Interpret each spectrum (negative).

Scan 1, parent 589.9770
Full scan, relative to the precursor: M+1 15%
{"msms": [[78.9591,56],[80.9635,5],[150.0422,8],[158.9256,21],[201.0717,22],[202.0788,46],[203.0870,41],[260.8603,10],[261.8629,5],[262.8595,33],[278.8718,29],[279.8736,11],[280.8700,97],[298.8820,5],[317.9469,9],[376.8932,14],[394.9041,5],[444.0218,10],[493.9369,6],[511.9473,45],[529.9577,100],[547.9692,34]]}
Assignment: Likely inorganic or metal-containing ion. Estimated probability 0.80. Eluted at 369 s. CE 40.

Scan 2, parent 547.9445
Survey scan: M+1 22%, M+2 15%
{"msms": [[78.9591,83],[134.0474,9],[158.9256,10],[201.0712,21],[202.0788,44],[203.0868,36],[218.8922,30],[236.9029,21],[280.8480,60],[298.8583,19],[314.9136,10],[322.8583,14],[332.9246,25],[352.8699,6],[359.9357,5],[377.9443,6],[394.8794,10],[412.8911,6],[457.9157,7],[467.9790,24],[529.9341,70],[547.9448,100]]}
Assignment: Likely inorganic or metal-containing ion. Estimated probability 0.80. Eluted at 370 s. CE 40.

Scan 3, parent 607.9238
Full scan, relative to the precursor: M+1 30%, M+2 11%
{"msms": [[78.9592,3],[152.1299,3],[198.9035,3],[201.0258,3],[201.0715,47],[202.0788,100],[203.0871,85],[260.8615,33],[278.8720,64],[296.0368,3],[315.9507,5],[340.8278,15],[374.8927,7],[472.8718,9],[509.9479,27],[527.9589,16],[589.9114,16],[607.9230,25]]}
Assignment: Precursor loses HPO3 to 527.9589, H3PO4 to 509.9479. Eluted at 370 s. CE 40.

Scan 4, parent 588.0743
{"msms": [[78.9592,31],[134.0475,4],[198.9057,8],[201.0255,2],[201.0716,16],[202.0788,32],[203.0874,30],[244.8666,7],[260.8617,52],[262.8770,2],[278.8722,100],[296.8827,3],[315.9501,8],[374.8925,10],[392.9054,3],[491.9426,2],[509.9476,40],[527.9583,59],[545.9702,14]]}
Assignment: Composition C16H24N5O15P2-; not identified further. Much of the strong signal is not assigned to this ion. The spectrum may be mixed. Eluted at 371 s. CE 50.

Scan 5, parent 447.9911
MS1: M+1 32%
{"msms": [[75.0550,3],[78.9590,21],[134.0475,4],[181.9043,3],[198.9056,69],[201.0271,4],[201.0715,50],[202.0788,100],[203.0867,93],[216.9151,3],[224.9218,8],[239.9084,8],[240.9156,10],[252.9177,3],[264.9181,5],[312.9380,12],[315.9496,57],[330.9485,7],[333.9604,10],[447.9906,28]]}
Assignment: Likely inorganic or metal-containing ion. Estimated probability 0.80. Eluted at 371 s. CE 40.

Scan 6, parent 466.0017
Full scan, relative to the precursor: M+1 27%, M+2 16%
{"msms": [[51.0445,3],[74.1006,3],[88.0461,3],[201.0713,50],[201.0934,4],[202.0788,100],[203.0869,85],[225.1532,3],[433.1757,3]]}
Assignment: Formula candidates: C17H12N3O9S2- 0.39. Eluted at 371 s. CE 40.

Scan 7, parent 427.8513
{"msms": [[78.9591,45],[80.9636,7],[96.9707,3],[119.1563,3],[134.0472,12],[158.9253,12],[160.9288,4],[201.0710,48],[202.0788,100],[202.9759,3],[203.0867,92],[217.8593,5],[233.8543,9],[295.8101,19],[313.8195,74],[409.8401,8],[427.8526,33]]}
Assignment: Precursor loses C5H8O4 to 295.8101. Low-mass fragments fit 134.0472 C5H4N5-. Eluted at 371 s. CE 40.

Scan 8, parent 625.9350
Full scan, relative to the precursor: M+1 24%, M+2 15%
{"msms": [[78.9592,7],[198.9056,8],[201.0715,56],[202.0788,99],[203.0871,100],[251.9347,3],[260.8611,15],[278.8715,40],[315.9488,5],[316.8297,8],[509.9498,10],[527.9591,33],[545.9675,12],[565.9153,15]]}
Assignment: Precursor loses C2H4O2 to 565.9153, H3PO4 to 527.9591. Eluted at 371 s. CE 40.

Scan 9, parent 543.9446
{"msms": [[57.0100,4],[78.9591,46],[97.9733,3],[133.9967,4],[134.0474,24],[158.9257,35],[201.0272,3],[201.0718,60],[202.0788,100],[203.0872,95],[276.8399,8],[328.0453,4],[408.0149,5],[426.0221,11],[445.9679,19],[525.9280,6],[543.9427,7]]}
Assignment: Precursor loses H3PO4 to 445.9679. Low-mass fragments fit 134.0474 C5H4N5-. Possible markers: 134.0474 (deprotonated adenine). Eluted at 371 s. CE 40.

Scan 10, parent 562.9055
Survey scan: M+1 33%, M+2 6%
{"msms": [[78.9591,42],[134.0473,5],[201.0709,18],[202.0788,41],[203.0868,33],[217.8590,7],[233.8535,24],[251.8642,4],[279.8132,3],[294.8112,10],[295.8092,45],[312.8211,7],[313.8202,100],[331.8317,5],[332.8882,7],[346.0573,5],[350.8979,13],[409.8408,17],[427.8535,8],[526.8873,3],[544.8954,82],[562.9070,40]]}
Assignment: Likely inorganic or metal-containing ion. Estimated probability 0.80. Eluted at 372 s. CE 40.

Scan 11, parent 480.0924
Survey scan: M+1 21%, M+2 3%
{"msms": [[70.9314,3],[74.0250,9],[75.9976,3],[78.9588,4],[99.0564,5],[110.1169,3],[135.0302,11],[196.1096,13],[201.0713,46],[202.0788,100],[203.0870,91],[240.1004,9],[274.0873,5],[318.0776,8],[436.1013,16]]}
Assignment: Likely copper adduct ion: CuC18H27NO10-. Estimated probability 0.61. Eluted at 373 s. CE 40.

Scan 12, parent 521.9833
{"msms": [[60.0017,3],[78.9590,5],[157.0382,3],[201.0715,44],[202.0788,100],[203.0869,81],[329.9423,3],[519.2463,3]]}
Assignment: Composition C10H15N5O14P3-; not identified further. Eluted at 374 s. CE 40.

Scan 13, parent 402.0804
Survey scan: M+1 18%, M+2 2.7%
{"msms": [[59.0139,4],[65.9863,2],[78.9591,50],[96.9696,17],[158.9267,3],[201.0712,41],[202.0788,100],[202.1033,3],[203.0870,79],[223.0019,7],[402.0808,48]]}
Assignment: Tentative composition C12H21NO12P-. Eluted at 375 s. CE 40.

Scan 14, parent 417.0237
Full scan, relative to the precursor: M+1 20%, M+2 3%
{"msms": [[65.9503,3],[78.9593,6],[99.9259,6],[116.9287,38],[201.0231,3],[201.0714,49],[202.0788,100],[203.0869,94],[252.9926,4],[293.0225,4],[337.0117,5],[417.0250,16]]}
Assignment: Likely copper adduct ion: CuC14H16N3O8-. Estimated probability 0.69. Eluted at 375 s. CE 40.

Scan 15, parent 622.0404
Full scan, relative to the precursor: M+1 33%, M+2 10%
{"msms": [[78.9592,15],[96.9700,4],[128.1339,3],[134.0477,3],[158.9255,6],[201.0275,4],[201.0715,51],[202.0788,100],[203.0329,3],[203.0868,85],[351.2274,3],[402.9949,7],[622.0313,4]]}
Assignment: C17H23N2O19P2-; most likely C17H24N2O19P2 as [M-H]-. No structure assigned. Class: Pyrimidine nucleotides. What was isolated is the M+1 isotope of that ion. Estimated probability 0.89. Eluted at 376 s. CE 40.

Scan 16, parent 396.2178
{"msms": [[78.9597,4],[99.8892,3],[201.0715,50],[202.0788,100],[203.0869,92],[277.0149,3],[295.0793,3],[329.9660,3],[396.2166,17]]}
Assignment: Formula candidates: C24H30NO4- 0.95. The first would be C24H31NO4 as [M-H]-. The spectrum may be mixed. Eluted at 377 s. CE 40.

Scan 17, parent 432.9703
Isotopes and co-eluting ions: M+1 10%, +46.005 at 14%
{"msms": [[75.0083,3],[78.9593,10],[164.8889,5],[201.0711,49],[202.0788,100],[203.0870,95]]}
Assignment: Formula candidates: C17H11BrClN4O3- 0.10. Eluted at 377 s. CE 40.

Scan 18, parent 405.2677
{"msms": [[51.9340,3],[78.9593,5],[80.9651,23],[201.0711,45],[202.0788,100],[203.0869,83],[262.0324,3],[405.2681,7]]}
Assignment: Formula candidates: C21H41O5S- 0.43. The spectrum may be mixed. Eluted at 377 s. CE 40.

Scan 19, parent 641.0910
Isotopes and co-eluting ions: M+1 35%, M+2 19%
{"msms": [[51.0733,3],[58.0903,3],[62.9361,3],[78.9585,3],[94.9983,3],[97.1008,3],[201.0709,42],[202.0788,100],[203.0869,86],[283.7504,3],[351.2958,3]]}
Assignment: Formula candidates: C26H26O17P- 0.70. The first would be C26H27O17P as [M-H]-. Eluted at 378 s. CE 40.

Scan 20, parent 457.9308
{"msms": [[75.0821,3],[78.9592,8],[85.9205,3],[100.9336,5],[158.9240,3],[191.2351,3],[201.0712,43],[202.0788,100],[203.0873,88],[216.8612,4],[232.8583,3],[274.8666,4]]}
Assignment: Formula candidates: C16H11BrCl2N3O4- 0.19. Eluted at 378 s. CE 40.

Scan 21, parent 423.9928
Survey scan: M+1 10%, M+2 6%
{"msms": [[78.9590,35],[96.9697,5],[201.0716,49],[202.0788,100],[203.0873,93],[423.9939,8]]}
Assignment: Composition C9H13N3NaO11P2-; not identified further. Another ion of the same compound would help confirm this. Much of the strong signal is not assigned to this ion. Eluted at 378 s. CE 40.

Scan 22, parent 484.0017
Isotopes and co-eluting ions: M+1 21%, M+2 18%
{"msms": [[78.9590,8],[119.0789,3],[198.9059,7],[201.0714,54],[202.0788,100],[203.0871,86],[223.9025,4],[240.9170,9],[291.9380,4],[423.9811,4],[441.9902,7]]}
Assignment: Likely copper adduct ion: CuC18H17N2O8S-. Estimated probability 0.66. Eluted at 379 s. CE 40.

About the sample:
Acquired on: Thermo Orbitrap Exploris 120
Run type: pooled QC
Sample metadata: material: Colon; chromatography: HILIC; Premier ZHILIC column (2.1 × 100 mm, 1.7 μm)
Title: In Vivo Metabolic Flux Analysis of Glycolysis and the Pentose Phosphate Pathway Using U-¹³C-Glucose Stable Isotope Tracing
